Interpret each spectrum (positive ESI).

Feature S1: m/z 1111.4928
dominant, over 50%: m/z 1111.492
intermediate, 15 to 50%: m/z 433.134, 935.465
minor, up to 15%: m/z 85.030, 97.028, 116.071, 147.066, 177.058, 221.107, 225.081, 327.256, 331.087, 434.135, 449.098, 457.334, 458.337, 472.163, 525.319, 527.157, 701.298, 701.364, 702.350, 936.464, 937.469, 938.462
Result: Neutral losses: C6H8O6 to 935.465. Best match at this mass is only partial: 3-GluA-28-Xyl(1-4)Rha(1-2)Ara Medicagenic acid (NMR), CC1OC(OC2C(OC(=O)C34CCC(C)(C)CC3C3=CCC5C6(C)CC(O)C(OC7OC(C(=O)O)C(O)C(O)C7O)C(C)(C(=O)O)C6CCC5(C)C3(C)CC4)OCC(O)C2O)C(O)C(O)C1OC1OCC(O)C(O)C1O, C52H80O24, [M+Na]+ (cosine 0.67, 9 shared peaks). Retention time: 4.6 min.

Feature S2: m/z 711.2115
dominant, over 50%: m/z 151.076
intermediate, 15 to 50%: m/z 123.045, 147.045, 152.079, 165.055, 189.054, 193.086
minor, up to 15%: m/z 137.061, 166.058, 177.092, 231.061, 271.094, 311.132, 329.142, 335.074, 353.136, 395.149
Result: Small ions: 137.061 C8H9O2+, 123.045 C7H7O2+. Retention time: 4.4 min.

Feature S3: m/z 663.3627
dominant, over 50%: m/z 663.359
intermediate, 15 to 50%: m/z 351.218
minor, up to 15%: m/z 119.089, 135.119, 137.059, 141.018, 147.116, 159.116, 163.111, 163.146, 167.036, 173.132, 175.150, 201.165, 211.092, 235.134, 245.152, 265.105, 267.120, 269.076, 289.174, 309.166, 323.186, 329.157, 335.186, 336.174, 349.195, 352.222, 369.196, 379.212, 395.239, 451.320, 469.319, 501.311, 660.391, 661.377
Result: Neutral losses: C6H10O5 to 501.311. Retention time: 4.8 min.

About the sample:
Source: Ceratotherium simum simum
Instrument: maXis
Study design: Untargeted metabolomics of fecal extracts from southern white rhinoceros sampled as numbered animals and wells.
Sample: material: feces; method: C18 RP-UHPLC, positive mode, Bruker maXis Impact; extract: methanol
Project: SD Zoo - TheWilds - Maxis
